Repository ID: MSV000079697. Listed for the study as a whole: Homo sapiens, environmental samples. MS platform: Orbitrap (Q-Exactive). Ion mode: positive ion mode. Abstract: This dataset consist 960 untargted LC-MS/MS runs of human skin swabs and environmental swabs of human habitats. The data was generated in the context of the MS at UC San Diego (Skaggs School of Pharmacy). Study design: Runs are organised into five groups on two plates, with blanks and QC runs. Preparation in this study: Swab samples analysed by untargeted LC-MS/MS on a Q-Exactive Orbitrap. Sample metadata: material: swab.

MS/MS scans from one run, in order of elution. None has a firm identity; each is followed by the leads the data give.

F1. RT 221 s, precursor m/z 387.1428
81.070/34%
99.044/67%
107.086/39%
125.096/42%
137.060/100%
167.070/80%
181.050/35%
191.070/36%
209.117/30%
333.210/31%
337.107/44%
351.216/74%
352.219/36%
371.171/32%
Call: Small ions: 107.086 C8H11+, 99.044 C5H7O2+, 81.070 C6H9+.

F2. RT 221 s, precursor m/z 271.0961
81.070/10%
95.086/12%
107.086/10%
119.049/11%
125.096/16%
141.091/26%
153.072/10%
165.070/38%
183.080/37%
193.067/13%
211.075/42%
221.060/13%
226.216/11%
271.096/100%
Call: Precursor loses C2H4O2 to 211.075. Small ions: 107.086 C8H11+, 95.086 C7H11+, 81.070 C6H9+.

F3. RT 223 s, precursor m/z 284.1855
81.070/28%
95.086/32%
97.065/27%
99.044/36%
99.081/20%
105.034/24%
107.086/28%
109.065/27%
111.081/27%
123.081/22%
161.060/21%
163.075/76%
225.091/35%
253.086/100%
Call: Assigned ions: 107.086 C8H11+, 99.044 C5H7O2+, 95.086 C7H11+. Likely formula C15H22O4 ([M+NH4]+, ion C15H26NO4+).

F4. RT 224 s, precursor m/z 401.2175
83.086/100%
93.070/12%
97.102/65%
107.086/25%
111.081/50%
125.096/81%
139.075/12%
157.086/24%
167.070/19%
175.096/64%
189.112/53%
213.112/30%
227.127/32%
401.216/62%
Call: Main product ions: 175.096 C8H15O4+, 97.102 C7H13+, 83.086 C6H11+. Tentative composition C20H33O8+.

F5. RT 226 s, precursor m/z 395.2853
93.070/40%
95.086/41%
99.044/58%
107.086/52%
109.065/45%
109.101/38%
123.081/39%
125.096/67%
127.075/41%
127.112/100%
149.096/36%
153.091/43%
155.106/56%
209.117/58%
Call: Small ions: 155.106 C9H15O2+, 127.112 C8H15O+, 109.065 C7H9O+, 107.086 C8H11+, 99.044 C5H7O2+.

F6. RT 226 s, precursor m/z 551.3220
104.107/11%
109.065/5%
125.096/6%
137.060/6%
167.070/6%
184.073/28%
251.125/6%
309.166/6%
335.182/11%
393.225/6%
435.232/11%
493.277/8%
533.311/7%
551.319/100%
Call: Precursor loses H2O to 533.311. Small ions: 109.065 C7H9O+, 104.107 C5H14NO+.

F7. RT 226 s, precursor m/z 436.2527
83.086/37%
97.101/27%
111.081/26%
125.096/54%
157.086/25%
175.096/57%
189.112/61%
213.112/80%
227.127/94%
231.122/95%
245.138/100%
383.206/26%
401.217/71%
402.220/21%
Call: Precursor loses H2O + NH3 to 401.217. Peaks explained: 245.138 C12H21O5+, 231.122 C11H19O5+. Tentative composition C20H38NO9+.

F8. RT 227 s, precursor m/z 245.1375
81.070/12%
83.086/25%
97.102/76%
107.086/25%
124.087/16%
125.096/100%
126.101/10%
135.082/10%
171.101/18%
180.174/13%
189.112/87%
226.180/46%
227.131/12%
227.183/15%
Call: Precursor loses C6H10O5 to 83.086. Tentative formulas, best first: C12H21O5+ 0.88. Top candidate: [M+H]+ of C12H20O5. Assuming C12H21O5+: fragments: 189.112 C9H17O4+, 97.102 C7H13+.

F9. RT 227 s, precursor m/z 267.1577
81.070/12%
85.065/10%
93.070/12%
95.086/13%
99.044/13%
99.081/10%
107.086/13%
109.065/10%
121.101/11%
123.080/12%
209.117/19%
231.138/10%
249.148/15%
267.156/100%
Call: Precursor loses H2O to 249.148, 2 H2O to 231.138, C6H10O4 to 121.101. Tentative formulas, best first: C15H23O4+ 0.85. Assuming C15H23O4+: peaks explained: 249.148 C15H21O3+, 209.117 C12H17O3+, 99.044 C5H7O2+.

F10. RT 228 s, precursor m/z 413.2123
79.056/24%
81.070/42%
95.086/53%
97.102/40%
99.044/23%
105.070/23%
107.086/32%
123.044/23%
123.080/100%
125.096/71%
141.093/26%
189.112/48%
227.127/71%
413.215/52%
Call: Small ions: 123.044 C7H7O2+, 107.086 C8H11+, 97.102 C7H13+, 95.086 C7H11+, 81.070 C6H9+.

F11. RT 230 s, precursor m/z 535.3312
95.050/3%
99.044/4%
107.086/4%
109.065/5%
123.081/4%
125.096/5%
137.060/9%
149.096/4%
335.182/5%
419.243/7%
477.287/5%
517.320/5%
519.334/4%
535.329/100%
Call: Precursor loses H2O to 517.320. Small ions: 149.096 C10H13O+, 109.065 C7H9O+, 107.086 C8H11+, 99.044 C5H7O2+, 95.050 C6H7O+.

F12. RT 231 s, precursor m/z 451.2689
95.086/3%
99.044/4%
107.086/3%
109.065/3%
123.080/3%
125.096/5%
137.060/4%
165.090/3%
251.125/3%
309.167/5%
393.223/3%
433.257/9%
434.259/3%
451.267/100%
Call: Small ions: 109.065 C7H9O+, 107.086 C8H11+, 99.044 C5H7O2+, 95.086 C7H11+.

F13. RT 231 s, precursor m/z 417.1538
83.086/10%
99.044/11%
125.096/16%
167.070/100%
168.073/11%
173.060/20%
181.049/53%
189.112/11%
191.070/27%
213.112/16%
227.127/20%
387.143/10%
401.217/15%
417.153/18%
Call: Fragments: 181.049 C9H9O4+, 167.070 C9H11O3+. Tentative composition C22H25O8+.

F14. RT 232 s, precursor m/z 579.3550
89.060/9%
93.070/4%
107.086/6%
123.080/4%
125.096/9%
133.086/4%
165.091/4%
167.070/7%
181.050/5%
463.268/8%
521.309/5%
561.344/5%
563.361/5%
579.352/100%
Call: Precursor loses H2O to 561.344. Tentative composition C32H51O9+. A better scan would help confirm this.

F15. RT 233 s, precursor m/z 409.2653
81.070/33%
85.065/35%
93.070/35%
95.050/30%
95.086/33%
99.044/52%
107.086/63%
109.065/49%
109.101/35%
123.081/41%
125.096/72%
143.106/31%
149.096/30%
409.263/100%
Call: Small ions: 109.101 C8H13+, 109.065 C7H9O+, 107.086 C8H11+, 99.044 C5H7O2+, 85.065 C5H9O+.
